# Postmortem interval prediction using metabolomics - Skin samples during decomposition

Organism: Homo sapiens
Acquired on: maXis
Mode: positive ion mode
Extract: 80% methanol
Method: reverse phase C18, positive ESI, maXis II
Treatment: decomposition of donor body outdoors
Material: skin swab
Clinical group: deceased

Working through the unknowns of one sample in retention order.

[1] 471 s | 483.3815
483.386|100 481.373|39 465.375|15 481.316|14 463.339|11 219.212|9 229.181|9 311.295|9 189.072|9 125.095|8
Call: Tentative composition C32H51O3+.

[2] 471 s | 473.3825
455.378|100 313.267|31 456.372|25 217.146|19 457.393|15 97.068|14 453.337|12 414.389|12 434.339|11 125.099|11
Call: Composition C27H53O6+; not identified further. A better scan would help confirm this. Much of the strong signal is not assigned to this ion.

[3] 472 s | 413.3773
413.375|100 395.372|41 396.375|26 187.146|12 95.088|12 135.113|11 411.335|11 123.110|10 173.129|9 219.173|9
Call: Composition C29H49O+; not identified further.

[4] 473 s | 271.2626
271.264|100 [C17H35O2+ (precursor)] 117.091|33 [C6H13O2+ (C11H22 lost)] 215.048|22 103.074|18 [C5H11O2+ (C12H24 lost)] 269.131|13 97.091|9 187.795|5
Call: C17H35O2+; most likely C17H34O2 as [M+H]+. No structure assigned.
Chance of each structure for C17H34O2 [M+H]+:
- undecyl hexanoate, CCCCCCCCCCCOC(=O)CCCCC (30%)
- Ethyl pentadecanoate, CCCCCCCCCCCCCCC(=O)OCC (24%)
- 9-methyldecyl hexanoate, CCCCCC(=O)OCCCCCCCCC(C)C (7%)
- Methyl hexadecanoate, CCCCCCCCCCCCCCCC(=O)OC (6%)
- not listed (33%)

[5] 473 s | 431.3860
413.381|100 [C29H49O+ (H2O lost)] 414.390|43 431.380|39 283.229|15 413.317|14 258.227|13 173.130|12 395.374|12 187.149|12 [C14H19+] 380.748|12
Call: Tentative composition C29H51O2+. A better scan would help confirm this.

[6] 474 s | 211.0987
149.059|100 [C9H9O2+ (C2H6O2 lost)] 149.022|18 [C8H5O3+ (C3H10O lost)] 171.086|10 150.056|10 193.075|8 105.030|4
Call: Tentatively 2-(2-Hydroxyethoxy)ethyl benzoate, O=C(OCCOCCO)c1ccccc1 (C11H14O4, [M+H]+).
Chance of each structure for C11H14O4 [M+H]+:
- 2-(2-Hydroxyethoxy)ethyl benzoate, O=C(OCCOCCO)c1ccccc1 (54%)
- 2-(1-hydroxyethoxy)ethyl benzoate, CC(O)OCCOC(=O)c1ccccc1 (4%)
- not listed (42%)

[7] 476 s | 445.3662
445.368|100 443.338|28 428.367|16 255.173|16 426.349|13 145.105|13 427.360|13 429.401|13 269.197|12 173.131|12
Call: Tentative composition C29H49O3+. A better scan would help confirm this.

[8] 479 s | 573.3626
257.027|100 [C10H9O8+] 313.094|52 [C14H17O8+] 499.290|42 [C26H43O9+ (C4H10O lost)] 443.229|41 [C22H35O9+ (C8H18O lost)] 369.151|31 211.025|30 [C9H7O6+] 183.030|29 [C8H7O5+] 209.016|25 239.013|18 314.103|18
Call: Tentative composition C30H53O10+. A better scan would help confirm this.
